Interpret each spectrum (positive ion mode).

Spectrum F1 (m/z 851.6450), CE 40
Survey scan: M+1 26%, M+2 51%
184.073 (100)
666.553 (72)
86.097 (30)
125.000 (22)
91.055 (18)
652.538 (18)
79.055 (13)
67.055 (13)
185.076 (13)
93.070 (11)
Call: Low-mass fragments fit 93.070 C7H9+, 91.055 C7H7+, 86.097 C5H12N+, 79.055 C6H7+, 67.055 C5H7+. Formula: undetermined. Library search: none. RT 455 s.

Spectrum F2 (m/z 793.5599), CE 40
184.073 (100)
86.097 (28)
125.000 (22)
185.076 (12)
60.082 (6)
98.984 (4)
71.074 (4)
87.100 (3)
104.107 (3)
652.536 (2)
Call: Best ion formula, uncertain: C45H79NO8P+. The spectrum may be mixed. RT 458 s.

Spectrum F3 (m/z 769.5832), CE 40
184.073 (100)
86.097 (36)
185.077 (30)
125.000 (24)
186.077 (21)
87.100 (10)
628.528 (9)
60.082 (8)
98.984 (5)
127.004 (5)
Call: Low-mass fragments fit 86.097 C5H12N+, 60.082 C3H10N+. Formula: undetermined. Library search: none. The spectrum may be mixed. RT 459 s.

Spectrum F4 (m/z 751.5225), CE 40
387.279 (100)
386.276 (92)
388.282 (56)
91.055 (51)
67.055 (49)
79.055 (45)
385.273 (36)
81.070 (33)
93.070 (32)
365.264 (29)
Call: Low-mass fragments fit 93.070 C7H9+, 91.055 C7H7+, 81.070 C6H9+, 79.055 C6H7+, 67.055 C5H7+. Candidate ion formulas, none certain: C38H76N2O10P+ (score 0.10, explains 89%). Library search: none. The spectrum may be mixed. RT 462 s.

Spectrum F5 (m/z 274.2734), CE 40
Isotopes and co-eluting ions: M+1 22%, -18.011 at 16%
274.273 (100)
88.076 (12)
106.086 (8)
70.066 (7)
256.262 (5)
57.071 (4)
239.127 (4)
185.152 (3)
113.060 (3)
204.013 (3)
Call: Ion C16H36NO2+, likely [M+H]+ of C16H35NO2; structure open. (p = 0.84). RT 468 s.
Chance of each structure: 0.33 Lauryldiethanolamine, CCCCCCCCCCCCN(CCO)CCO as [M+H]+; 0.24 Palmitic acid, CCCCCCCCCCCCCCCC(=O)O as [M+NH4]+; 0.43 not listed
Peak formulas, by exact mass: 57.071 C4H9+; 70.066 C4H8N+; 88.076 C4H10NO+ loss of C12H26O; 106.086 C4H12NO2+ loss of C12H24; 274.273 C16H36NO2+ precursor

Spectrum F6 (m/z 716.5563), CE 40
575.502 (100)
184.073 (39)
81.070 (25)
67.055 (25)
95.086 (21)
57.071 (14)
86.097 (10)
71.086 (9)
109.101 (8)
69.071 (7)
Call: Candidate ion formulas, none certain: C40H79NO7P+ (score 0.76, explains 100%). If right, neutral C40H78NO7P, [M+H]+. Under C40H79NO7P+: fragments: 575.502 C37H67O4+, 184.073 C5H15NO4P+, 109.101 C8H13+, 95.086 C7H11+, 86.097 C5H12N+, 81.070 C6H9+, 71.086 C5H11+, 69.071 C5H9+, 67.055 C5H7+, 57.071 C4H9+. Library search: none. The spectrum may be mixed. RT 470 s.

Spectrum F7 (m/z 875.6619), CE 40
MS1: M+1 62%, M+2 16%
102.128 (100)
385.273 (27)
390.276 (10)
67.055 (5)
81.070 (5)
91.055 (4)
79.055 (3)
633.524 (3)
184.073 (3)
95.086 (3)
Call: Low-mass fragments fit 102.128 C6H16N+, 67.055 C5H7+. Formula: undetermined. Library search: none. RT 476 s.

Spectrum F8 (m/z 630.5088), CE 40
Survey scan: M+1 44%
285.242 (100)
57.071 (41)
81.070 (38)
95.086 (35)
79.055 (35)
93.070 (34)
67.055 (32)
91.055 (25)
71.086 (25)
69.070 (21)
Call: Best ion formula, uncertain: C39H68NO5+. RT 477 s.
Peak formulas, by exact mass: 57.071 C4H9+; 67.055 C5H7+; 69.070 C5H9+; 71.086 C5H11+; 79.055 C6H7+; 81.070 C6H9+; 91.055 C7H7+; 93.070 C7H9+; 95.086 C7H11+; 285.242 C17H33O3+

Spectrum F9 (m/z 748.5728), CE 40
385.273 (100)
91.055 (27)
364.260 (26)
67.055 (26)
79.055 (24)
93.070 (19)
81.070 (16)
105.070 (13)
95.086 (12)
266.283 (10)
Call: Candidate ion formulas, none certain: C44H78NO8+ (score 0.72, explains 93%). If right, neutral C44H77NO8, [M+H]+. Under C44H78NO8+: fragment formulas: 385.273 C25H37O3+, 105.070 C8H9+, 95.086 C7H11+, 93.070 C7H9+, 91.055 C7H7+, 81.070 C6H9+, 79.055 C6H7+, 67.055 C5H7+. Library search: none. The spectrum may be mixed. RT 480 s.

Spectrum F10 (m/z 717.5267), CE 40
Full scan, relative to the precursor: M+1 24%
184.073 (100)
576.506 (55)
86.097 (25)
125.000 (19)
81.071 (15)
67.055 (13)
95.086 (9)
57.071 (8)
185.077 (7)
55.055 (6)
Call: Composition C39H75NO8P+; not identified further. Class: Glycerophospholipids. The selected precursor is its M+1 isotope peak. (p = 0.97). RT 480 s.

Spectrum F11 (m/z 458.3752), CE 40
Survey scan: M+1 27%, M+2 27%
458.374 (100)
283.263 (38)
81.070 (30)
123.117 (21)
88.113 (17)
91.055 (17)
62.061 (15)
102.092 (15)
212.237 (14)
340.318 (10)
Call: Low-mass fragments fit 123.117 C9H15+, 91.055 C7H7+, 88.113 C5H14N+, 81.070 C6H9+, 62.061 C2H8NO+. Candidate ion formulas, none certain: C26H53NO3P+ (score 0.19, explains 80%); C28H48N3O2+ (score 0.11, explains 76%); C27H53ClNO2+ (score 0.09, explains 80%). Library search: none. RT 490 s.

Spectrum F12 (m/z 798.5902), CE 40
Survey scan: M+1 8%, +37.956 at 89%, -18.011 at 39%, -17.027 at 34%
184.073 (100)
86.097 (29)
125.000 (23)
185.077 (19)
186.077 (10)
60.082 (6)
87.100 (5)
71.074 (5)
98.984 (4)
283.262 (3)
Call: Best ion formula, uncertain: C45H83NO8P+. RT 490 s.

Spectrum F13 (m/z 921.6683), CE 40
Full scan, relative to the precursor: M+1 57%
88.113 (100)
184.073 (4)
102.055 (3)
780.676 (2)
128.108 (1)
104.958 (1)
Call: A weak lead: PC 44:7;O, C52H90NO9P, [M+NH4]+. (p = 0.51). RT 494 s.
Peak formulas, by exact mass: 88.113 C5H14N+; 184.073 C5H15NO4P+

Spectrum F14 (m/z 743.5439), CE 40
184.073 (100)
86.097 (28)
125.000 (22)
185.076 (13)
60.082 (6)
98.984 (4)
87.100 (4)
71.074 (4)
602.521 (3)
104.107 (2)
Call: Probably PE 36:3, C41H76NO8P, as [M+H]+. The selected precursor is its M+1 isotope peak. (p = 0.87) The spectrum may be mixed. RT 496 s.

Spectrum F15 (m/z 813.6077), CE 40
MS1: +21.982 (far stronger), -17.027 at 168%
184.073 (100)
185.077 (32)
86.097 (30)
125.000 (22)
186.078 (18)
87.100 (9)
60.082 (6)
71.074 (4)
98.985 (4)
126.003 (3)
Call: Best ion formula, uncertain: C45H86N2O8P+. RT 500 s.
Peak formulas, by exact mass: 60.082 C3H10N+; 86.097 C5H12N+; 98.985 H4O4P+; 125.000 C2H6O4P+; 184.073 C5H15NO4P+

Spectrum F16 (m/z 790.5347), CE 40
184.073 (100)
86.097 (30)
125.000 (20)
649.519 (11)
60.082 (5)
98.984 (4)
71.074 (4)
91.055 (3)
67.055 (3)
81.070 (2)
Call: Best ion formula, uncertain: C45H77NO8P+. Class: Glycerophospholipids. (p = 0.86) The spectrum may be mixed. RT 500 s.
Peak formulas, by exact mass: 60.082 C3H10N+; 86.097 C5H12N+; 98.984 H4O4P+; 125.000 C2H6O4P+; 184.073 C5H15NO4P+

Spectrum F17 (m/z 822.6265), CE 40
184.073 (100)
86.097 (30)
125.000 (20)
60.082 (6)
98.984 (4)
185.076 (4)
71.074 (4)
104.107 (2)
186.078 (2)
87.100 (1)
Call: A weak lead: PC O-40:6, C48H86NO7P, [M+H]+. The selected precursor is its M+2 isotope peak. (p = 0.66) The spectrum may be mixed. RT 501 s.

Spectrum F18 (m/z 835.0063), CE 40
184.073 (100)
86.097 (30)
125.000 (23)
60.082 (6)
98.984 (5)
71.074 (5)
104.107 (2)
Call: Low-mass fragments fit 86.097 C5H12N+, 60.082 C3H10N+. Formula: undetermined. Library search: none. The spectrum may be mixed. RT 503 s.

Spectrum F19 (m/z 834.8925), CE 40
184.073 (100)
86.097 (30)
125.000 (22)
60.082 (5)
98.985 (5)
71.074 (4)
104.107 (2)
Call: Low-mass fragments fit 86.097 C5H12N+, 60.082 C3H10N+. Formula: undetermined. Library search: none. The spectrum may be mixed. RT 505 s.

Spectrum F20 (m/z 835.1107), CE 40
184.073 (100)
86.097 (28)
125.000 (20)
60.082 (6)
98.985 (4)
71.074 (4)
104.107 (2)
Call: Low-mass fragments fit 86.097 C5H12N+, 60.082 C3H10N+. Formula: undetermined. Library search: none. The spectrum may be mixed. RT 505 s.

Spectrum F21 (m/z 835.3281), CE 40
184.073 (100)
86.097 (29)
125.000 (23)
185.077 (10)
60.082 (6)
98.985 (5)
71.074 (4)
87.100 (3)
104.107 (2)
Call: Low-mass fragments fit 86.097 C5H12N+, 60.082 C3H10N+. Formula: undetermined. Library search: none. The spectrum may be mixed. RT 506 s.

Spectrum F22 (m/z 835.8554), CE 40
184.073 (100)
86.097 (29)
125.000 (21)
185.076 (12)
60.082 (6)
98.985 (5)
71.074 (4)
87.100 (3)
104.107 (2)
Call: Low-mass fragments fit 86.097 C5H12N+, 60.082 C3H10N+. Formula: undetermined. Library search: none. The spectrum may be mixed. RT 506 s.

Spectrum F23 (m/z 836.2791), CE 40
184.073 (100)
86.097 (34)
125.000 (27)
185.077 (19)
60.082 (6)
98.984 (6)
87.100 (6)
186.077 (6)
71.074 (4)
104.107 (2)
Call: Low-mass fragments fit 86.097 C5H12N+, 60.082 C3H10N+. Formula: undetermined. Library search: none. The spectrum may be mixed. RT 506 s.

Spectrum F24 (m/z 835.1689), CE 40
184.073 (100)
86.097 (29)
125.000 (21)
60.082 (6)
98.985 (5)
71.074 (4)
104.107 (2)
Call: Low-mass fragments fit 86.097 C5H12N+, 60.082 C3H10N+. Formula: undetermined. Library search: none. The spectrum may be mixed. RT 507 s.

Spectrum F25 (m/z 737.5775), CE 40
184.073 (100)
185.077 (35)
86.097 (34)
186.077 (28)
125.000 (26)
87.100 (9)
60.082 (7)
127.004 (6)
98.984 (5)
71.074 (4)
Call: Low-mass fragments fit 86.097 C5H12N+, 60.082 C3H10N+. Candidate ion formulas, none certain: C39H82N2O8P+ (score 0.22, explains 86%). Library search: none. RT 507 s.

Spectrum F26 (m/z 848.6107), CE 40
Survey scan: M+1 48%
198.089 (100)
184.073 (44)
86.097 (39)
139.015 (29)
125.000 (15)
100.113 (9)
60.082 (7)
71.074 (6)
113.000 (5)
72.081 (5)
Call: Ion C49H87NO8P+, likely [M+H]+ of C49H86NO8P; structure open. Class: Glycerophospholipids. This scan alone may not settle the call. (p = 0.89). RT 511 s.
Peak formulas, by exact mass: 60.082 C3H10N+; 72.081 C4H10N+; 86.097 C5H12N+; 100.113 C6H14N+; 113.000 CH6O4P+; 125.000 C2H6O4P+; 139.015 C3H8O4P+; 184.073 C5H15NO4P+; 198.089 C6H17NO4P+

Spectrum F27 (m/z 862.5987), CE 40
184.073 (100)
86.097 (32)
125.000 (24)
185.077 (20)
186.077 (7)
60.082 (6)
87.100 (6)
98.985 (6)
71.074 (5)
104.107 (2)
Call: Low-mass fragments fit 86.097 C5H12N+, 60.082 C3H10N+. Formula: undetermined. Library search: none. The spectrum may be mixed. RT 512 s.

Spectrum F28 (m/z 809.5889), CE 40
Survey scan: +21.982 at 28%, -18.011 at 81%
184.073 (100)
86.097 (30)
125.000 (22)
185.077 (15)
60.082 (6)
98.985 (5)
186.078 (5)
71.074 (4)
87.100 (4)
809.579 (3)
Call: Best ion formula, uncertain: C44H84NNaO8P+. The selected precursor is its M+1 isotope peak. (p = 0.64). RT 521 s.

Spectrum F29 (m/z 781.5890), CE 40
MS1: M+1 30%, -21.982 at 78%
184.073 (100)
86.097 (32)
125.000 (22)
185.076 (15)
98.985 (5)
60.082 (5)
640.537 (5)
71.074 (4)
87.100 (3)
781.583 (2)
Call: Best ion formula, uncertain: C45H83NO7P+. RT 534 s.

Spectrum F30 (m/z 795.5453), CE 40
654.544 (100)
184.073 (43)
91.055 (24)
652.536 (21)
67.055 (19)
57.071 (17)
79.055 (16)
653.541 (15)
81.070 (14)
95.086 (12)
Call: Low-mass fragments fit 95.086 C7H11+, 91.055 C7H7+, 81.070 C6H9+, 79.055 C6H7+, 67.055 C5H7+, 57.071 C4H9+. Formula: undetermined. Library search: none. The spectrum may be mixed. RT 541 s.

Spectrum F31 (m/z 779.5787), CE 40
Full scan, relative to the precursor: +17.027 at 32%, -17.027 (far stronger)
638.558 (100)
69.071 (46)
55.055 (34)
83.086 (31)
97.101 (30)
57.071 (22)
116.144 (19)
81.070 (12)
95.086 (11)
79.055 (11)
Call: Best ion formula, uncertain: C45H81NO7P+. The selected precursor is its M+1 isotope peak. (p = 0.75). RT 542 s.

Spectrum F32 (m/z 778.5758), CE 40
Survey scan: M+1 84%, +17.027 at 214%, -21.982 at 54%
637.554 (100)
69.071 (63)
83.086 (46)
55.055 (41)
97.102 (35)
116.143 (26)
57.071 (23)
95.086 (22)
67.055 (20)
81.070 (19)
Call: Composition C45H81NO7P+; not identified further. Class: Glycerophospholipids. This scan alone may not settle the call. (p = 0.92). RT 543 s.
Peak formulas, by exact mass: 55.055 C4H7+; 57.071 C4H9+; 67.055 C5H7+; 69.071 C5H9+; 81.070 C6H9+; 83.086 C6H11+; 95.086 C7H11+; 97.102 C7H13+; 116.143 C7H18N+

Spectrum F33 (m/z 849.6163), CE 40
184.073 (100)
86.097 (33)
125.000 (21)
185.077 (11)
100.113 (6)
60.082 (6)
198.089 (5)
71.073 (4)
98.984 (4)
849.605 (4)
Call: Best ion formula, uncertain: C49H87NO8P+. RT 545 s.

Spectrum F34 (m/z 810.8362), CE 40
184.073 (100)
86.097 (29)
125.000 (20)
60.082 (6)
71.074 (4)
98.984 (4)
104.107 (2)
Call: Low-mass fragments fit 86.097 C5H12N+, 60.082 C3H10N+. Formula: undetermined. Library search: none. The spectrum may be mixed. RT 547 s.

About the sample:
Organism: Mus musculus
Mass spectrometer: Thermo Q Exactive Plus Orbitrap
Treatment: sham surgery (control)
Time: 3 days post-surgery
Material: heart
Genotype: Fgf21 floxed control (wild type)
Method: positive ion mode, reversed phase C18
Run details: surgery: Sham
Project: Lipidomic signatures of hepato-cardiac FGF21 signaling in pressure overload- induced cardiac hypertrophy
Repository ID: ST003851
